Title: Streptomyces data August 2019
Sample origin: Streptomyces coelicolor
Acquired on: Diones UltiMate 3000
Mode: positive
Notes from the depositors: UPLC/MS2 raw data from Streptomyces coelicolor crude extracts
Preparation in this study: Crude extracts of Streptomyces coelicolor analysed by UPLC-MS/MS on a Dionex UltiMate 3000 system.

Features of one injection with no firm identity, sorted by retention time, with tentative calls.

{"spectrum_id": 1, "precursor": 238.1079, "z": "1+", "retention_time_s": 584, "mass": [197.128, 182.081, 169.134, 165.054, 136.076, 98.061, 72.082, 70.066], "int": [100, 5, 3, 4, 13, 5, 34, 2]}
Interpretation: C12H16NO4+; most likely C12H15NO4 as [M+H]+. No structure assigned. Much of the strong signal is not assigned to this ion.

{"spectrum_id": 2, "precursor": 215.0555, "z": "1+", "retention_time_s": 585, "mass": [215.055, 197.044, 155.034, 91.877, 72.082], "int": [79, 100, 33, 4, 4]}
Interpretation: Losses from the precursor: H2O to 197.044, C2H4O2 to 155.034. C9H11O6+; most likely C9H10O6 as [M+H]+. No structure assigned. (p = 0.73)

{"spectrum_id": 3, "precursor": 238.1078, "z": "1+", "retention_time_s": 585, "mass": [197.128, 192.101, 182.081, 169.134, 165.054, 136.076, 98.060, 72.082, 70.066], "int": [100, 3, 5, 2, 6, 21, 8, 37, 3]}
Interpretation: C12H16NO4+; most likely C12H15NO4 as [M+H]+. No structure assigned. Much of the strong signal is not assigned to this ion.

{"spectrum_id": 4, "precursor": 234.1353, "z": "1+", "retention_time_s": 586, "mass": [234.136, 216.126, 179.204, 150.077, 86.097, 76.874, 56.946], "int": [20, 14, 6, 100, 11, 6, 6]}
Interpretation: Peaks explained: 216.126 C11H14N5+, 150.077 C6H8N5+, 86.097 C5H12N+. C11H16N5O+; most likely C11H15N5O as [M+H]+. No structure assigned. (p = 0.88)

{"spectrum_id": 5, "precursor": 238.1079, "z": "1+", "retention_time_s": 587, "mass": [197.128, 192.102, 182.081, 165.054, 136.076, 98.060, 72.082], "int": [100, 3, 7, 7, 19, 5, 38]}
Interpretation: C12H16NO4+; most likely C12H15NO4 as [M+H]+. No structure assigned. Much of the strong signal is not assigned to this ion.

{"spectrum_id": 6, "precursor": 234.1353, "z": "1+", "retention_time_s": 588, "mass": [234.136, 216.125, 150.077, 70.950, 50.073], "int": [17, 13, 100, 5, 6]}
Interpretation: Losses from the precursor: H2O to 216.125. C11H16N5O+; most likely C11H15N5O as [M+H]+. No structure assigned. (p = 0.81)

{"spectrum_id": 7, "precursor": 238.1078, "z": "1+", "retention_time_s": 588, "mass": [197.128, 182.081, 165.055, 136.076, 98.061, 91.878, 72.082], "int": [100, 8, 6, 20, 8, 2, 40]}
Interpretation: C12H16NO4+; most likely C12H15NO4 as [M+H]+. No structure assigned. Much of the strong signal is not assigned to this ion.

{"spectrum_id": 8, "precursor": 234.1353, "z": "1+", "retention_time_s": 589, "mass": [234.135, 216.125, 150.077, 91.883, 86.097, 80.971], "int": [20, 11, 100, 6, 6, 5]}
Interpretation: Losses from the precursor: H2O to 216.125. C11H16N5O+; most likely C11H15N5O as [M+H]+. No structure assigned. (p = 0.89)

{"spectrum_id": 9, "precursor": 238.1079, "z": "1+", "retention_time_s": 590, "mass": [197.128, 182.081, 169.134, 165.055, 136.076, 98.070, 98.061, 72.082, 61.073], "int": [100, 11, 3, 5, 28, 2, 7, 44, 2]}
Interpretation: C12H16NO4+; most likely C12H15NO4 as [M+H]+. No structure assigned. Much of the strong signal is not assigned to this ion.

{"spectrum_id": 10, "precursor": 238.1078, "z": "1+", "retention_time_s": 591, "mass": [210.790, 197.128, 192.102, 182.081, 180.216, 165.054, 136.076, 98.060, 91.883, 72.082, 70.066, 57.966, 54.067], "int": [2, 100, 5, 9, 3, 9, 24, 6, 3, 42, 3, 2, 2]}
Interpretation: C12H16NO4+; most likely C12H15NO4 as [M+H]+. No structure assigned. Much of the strong signal is not assigned to this ion.

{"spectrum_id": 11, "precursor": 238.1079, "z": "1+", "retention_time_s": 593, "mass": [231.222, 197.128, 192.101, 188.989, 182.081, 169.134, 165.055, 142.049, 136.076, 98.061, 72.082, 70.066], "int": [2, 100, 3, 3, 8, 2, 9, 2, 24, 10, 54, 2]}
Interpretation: C12H16NO4+; most likely C12H15NO4 as [M+H]+. No structure assigned. Much of the strong signal is not assigned to this ion.

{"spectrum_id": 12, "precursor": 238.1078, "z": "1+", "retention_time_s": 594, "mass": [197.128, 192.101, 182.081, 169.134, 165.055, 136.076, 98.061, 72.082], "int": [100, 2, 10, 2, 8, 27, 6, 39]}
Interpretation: C12H16NO4+; most likely C12H15NO4 as [M+H]+. No structure assigned. Much of the strong signal is not assigned to this ion.

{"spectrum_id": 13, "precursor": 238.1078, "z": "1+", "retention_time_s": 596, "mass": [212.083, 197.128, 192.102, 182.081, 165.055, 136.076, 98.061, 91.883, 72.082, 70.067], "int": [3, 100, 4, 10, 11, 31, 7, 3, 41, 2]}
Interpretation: C12H16NO4+; most likely C12H15NO4 as [M+H]+. No structure assigned. Much of the strong signal is not assigned to this ion.

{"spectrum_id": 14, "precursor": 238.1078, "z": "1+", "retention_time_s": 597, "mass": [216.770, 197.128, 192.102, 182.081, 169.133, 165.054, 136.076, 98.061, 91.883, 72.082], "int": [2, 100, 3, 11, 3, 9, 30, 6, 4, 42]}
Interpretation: C12H16NO4+; most likely C12H15NO4 as [M+H]+. No structure assigned. Much of the strong signal is not assigned to this ion.

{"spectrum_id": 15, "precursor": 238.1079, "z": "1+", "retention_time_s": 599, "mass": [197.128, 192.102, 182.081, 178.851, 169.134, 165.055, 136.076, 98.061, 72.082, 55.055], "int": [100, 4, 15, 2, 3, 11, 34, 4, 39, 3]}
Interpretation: C12H16NO4+; most likely C12H15NO4 as [M+H]+. No structure assigned. Much of the strong signal is not assigned to this ion.

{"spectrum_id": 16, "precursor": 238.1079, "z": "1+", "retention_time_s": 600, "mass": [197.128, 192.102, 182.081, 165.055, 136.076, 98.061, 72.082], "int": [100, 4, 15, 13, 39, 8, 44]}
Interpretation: Fragments: 136.076 C8H10NO+, 72.082 C4H10N+. C12H16NO4+; most likely C12H15NO4 as [M+H]+. No structure assigned. Likely class: Carboxylic acids and derivatives. (p = 0.97).
Chance of each structure for C12H15NO4 [M+H]+: 3-(4-hydroxyphenyl)-2-(propanoylamino)propanoic acid, CCC(=O)NC(Cc1ccc(O)cc1)C(=O)O, p=0.20; none of these, p=0.80

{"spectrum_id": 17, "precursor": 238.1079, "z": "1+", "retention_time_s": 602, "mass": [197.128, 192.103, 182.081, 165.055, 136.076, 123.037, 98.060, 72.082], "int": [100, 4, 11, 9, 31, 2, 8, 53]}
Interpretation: Main product ions: 182.081 C9H12NO3+, 165.055 C9H9O3+, 136.076 C8H10NO+, 98.060 C5H8NO+, 72.082 C4H10N+. C12H16NO4+; most likely C12H15NO4 as [M+H]+. No structure assigned. Much of the strong signal is not assigned to this ion.

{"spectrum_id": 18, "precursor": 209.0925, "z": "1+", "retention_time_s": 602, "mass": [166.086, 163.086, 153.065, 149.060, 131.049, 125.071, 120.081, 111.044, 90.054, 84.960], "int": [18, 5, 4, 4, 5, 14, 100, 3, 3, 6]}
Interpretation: Losses from the precursor: HNCO to 166.086. [M+H]+ of C10H12N2O3; best candidate, uncertain: N-carbamoylphenylalanine, NC(=O)NC(Cc1ccccc1)C(=O)O. (p = 0.68).
Chance of each structure for C10H12N2O3 [M+H]+: N-carbamoylphenylalanine, NC(=O)NC(Cc1ccccc1)C(=O)O, p=0.68; none of these, p=0.32

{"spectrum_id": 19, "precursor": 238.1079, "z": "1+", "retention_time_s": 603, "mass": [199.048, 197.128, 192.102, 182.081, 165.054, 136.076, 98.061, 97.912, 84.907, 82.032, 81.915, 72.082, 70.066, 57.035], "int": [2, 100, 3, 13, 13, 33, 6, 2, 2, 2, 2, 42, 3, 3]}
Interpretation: Fragment formulas: 165.054 C9H9O3+, 136.076 C8H10NO+, 72.082 C4H10N+. C12H16NO4+; most likely C12H15NO4 as [M+H]+. No structure assigned. (p = 0.97).
Chance of each structure for C12H15NO4 [M+H]+: 3-(4-hydroxyphenyl)-2-(propanoylamino)propanoic acid, CCC(=O)NC(Cc1ccc(O)cc1)C(=O)O, p=0.20; none of these, p=0.80

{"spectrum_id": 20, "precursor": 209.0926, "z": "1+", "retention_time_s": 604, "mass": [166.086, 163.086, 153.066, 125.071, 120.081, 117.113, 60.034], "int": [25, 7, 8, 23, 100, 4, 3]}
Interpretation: Losses from the precursor: HNCO to 166.086. Main product ions: 166.086 C9H12NO2+, 120.081 C8H10N+. [M+H]+ of C10H12N2O3; best candidate, uncertain: N-carbamoylphenylalanine, NC(=O)NC(Cc1ccccc1)C(=O)O. (p = 0.68).
Chance of each structure for C10H12N2O3 [M+H]+: N-carbamoylphenylalanine, NC(=O)NC(Cc1ccccc1)C(=O)O, p=0.68; none of these, p=0.32

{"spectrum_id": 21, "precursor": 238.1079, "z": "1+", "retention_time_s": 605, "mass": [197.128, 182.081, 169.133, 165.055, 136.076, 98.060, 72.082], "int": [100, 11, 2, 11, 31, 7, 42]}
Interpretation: C12H16NO4+; most likely C12H15NO4 as [M+H]+. No structure assigned. Much of the strong signal is not assigned to this ion.

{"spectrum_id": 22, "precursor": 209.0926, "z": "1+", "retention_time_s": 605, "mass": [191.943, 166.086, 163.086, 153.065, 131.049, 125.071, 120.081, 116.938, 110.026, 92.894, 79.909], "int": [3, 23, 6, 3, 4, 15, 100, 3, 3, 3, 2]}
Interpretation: Losses from the precursor: HNCO to 166.086. [M+H]+ of C10H12N2O3; best candidate, uncertain: N-carbamoylphenylalanine, NC(=O)NC(Cc1ccccc1)C(=O)O. (p = 0.68).
Chance of each structure for C10H12N2O3 [M+H]+: N-carbamoylphenylalanine, NC(=O)NC(Cc1ccccc1)C(=O)O, p=0.68; none of these, p=0.32

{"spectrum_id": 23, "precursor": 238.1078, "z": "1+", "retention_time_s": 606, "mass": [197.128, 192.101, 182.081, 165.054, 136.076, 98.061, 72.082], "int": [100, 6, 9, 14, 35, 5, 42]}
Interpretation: C12H16NO4+; most likely C12H15NO4 as [M+H]+. No structure assigned. Much of the strong signal is not assigned to this ion.

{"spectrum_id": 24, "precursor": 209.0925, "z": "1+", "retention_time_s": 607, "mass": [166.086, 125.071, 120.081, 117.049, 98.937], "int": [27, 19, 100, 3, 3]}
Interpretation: Losses from the precursor: HNCO to 166.086. [M+H]+ of C10H12N2O3; a weak lead is N-carbamoylphenylalanine, NC(=O)NC(Cc1ccccc1)C(=O)O or something close to it. Likely class: Carboxylic acids and derivatives. (p = 0.51).
Chance of each structure for C10H12N2O3 [M+H]+: N-carbamoylphenylalanine, NC(=O)NC(Cc1ccccc1)C(=O)O, p=0.43; none of these, p=0.57

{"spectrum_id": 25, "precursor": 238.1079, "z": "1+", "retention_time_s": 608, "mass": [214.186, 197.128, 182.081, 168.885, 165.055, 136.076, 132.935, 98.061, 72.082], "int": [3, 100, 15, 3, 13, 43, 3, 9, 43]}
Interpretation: C12H16NO4+; most likely C12H15NO4 as [M+H]+. No structure assigned. (p = 0.97).
Chance of each structure for C12H15NO4 [M+H]+: 3-(4-hydroxyphenyl)-2-(propanoylamino)propanoic acid, CCC(=O)NC(Cc1ccc(O)cc1)C(=O)O, p=0.20; none of these, p=0.80
